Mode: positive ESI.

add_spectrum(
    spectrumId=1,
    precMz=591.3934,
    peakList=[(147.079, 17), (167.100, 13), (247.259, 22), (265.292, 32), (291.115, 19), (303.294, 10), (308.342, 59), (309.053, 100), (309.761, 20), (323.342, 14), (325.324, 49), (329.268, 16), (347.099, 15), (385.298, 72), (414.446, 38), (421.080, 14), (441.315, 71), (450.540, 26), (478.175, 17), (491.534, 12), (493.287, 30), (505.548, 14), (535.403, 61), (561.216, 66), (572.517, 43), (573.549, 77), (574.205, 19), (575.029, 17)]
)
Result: Ion formula C38H56O3P+; adduct and structure open. A better scan would help confirm this. RT 63.1 min.

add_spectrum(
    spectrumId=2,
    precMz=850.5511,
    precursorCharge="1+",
    peakList=[(293.158, 7, "C13H25O7+"), (331.332, 6), (341.398, 12), (367.318, 21), (385.254, 3), (482.192, 3), (506.419, 17), (509.407, 7, "C29H59NaO3P+"), (546.485, 4), (582.332, 2), (625.377, 5), (627.612, 4), (651.572, 100, "C44H75O3+"), (652.216, 4), (660.524, 5), (665.611, 33), (735.053, 10), (749.383, 9), (752.634, 17), (754.022, 8), (763.472, 9), (764.076, 3), (778.207, 3), (832.586, 30)]
)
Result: Best ion formula, uncertain: C45H82NNaO10P+. This ion alone may not settle the call. RT 51.0 min.

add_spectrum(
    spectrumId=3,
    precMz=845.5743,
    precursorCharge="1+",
    peakList=[(120.966, 7), (124.036, 3), (127.975, 4), (147.174, 4), (179.105, 4), (184.072, 10, "C5H15NO4P+"), (203.143, 4, "C14H19O+"), (219.174, 100, "C15H23O+"), (222.013, 17), (290.296, 4), (323.189, 4), (350.320, 3), (480.113, 4), (484.416, 4), (531.439, 4)]
)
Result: Best ion formula, uncertain: C48H82N2O8P+. This ion alone may not settle the call. RT 45.7 min.

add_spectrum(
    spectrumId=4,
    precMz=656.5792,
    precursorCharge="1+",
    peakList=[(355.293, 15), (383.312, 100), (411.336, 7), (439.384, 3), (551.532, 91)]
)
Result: Best ion formula, uncertain: C39H78NO6+. Much of the strong signal is not assigned to this ion. RT 64.9 min.

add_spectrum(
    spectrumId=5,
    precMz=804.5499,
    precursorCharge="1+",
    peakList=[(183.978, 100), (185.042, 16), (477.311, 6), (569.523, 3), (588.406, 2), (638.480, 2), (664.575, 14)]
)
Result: Best ion formula, uncertain: C46H79NO8P+. A better scan would help confirm this. RT 45.8 min.

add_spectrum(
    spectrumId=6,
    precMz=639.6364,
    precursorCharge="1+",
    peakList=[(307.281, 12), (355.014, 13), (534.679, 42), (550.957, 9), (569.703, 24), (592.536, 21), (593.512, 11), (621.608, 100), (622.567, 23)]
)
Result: Reads as inorganic or metal-containing ion. RT 63.9 min.

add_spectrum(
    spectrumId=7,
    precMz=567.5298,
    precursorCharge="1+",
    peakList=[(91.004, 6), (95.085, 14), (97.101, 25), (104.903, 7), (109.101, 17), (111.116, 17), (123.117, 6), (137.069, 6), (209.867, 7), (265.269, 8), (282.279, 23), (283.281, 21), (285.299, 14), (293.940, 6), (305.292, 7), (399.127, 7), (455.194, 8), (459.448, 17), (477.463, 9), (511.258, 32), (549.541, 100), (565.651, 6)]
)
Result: Fragments with one fitting formula: 123.117 C9H15+, 111.116 C8H15+, 109.101 C8H13+, 97.101 C7H13+, 95.085 C7H11+. RT 58.0 min.

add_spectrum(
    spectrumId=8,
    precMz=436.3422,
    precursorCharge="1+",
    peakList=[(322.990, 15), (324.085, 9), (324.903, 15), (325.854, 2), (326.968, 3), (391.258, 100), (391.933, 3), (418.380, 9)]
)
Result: Best ion formula, uncertain: C26H46NO4+. A better scan would help confirm this. Much of the strong signal is not assigned to this ion. RT 47.3 min.

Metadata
Organism: Mus musculus
Mass spectrometer: LTQ Orbitrap Velos
Study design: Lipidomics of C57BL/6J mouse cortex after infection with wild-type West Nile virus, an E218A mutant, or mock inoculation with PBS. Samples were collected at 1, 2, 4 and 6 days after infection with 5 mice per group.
Run details: strain: C57BL/6J; time: 1 days; method: LC-MS/MS lipidomics, positive mode, C18 150 mm; extract: MPLEx chloroform/methanol, lipid phase; material: brain cortex; treatment: West Nile virus E218A mutant
Project: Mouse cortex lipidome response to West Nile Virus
Tags: omics, lipidomics, WNV
MassIVE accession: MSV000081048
